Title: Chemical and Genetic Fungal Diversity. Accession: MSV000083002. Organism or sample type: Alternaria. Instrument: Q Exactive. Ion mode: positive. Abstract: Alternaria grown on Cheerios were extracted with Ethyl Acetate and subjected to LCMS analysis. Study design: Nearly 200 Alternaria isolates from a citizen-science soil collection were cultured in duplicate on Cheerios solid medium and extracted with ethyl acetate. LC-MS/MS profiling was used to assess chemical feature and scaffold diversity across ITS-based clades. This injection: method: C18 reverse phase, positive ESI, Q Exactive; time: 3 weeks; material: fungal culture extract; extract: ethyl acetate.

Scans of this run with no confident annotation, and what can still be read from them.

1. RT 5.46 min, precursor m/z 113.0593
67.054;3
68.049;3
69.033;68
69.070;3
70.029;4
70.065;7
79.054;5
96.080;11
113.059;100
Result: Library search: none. Formula: undetermined. Small ions: 79.054 C6H7+, 70.029 C3H4NO+, 69.033 C4H5O+.

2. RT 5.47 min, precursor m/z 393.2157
69.070;29 "C5H9+"
127.050;12 "C5H7N2O2+"
134.096;100 "C9H12N+"
136.075;31 "C8H10NO+"
150.091;12 "C9H12NO+"
175.111;32 "C12H15O+"
297.159;22 "C18H21N2O2+ loss of C6H8O"
325.153;78 "C19H21N2O3+ loss of C5H8"
326.157;10
393.216;15 "C24H29N2O3+ precursor"
Result: Likely Alternarizine A, CC(C)=CCOc1ccc(CC2NC(=O)C(Cc3ccccc3)N(C)C2=O)cc1 or a close isomer (C24H28N2O3, [M+H]+). Class: Carboxylic acids and derivatives.
Possible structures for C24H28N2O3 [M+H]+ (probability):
  Alternarizine A, CC(C)=CCOc1ccc(CC2NC(=O)C(Cc3ccccc3)N(C)C2=O)cc1 0.72
  something else 0.28

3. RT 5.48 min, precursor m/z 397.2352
95.085;32 "C7H11+"
107.085;37 "C8H11+"
121.101;100 "C9H13+"
133.101;35 "C10H13+"
147.116;26 "C11H15+"
159.116;29 "C12H15+"
175.123;37
351.231;48 "C24H31O2+ loss of CH2O2"
369.241;39 "C24H33O3+ loss of CO"
397.238;80 "C25H33O4+ precursor"
Result: Ion formula probably C25H33O4+.

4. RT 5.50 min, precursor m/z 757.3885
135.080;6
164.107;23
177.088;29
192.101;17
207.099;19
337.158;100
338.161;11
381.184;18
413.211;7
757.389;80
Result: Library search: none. Formula: undetermined. Small ions: 164.107 C10H14NO+, 135.080 C9H11O+.

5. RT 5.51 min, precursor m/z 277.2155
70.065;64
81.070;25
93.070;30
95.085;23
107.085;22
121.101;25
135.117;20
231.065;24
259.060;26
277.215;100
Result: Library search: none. Formula: undetermined. Small ions: 135.117 C10H15+, 121.101 C9H13+, 107.085 C8H11+, 95.085 C7H11+, 93.070 C7H9+, 81.070 C6H9+, 70.065 C4H8N+.

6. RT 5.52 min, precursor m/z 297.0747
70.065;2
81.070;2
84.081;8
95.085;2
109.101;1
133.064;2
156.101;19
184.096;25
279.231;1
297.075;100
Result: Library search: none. Formula: undetermined. Small ions: 156.101 C8H14NO2+, 109.101 C8H13+, 95.085 C7H11+, 84.081 C5H10N+, 81.070 C6H9+, 70.065 C4H8N+.

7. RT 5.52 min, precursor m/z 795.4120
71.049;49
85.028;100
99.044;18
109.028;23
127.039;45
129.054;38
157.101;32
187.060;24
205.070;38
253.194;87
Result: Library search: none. Formula: undetermined. Small ions: 157.101 C12H13+, 129.054 C6H9O3+, 127.039 C6H7O3+, 109.028 C6H5O2+, 99.044 C5H7O2+, 85.028 C4H5O2+, 71.049 C4H7O+.

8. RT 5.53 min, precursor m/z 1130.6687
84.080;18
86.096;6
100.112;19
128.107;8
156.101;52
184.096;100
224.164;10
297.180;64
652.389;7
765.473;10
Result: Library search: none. Formula: undetermined. Small ions: 156.101 C8H14NO2+, 128.107 C7H14NO+, 100.112 C6H14N+, 86.096 C5H12N+, 84.080 C5H10N+.
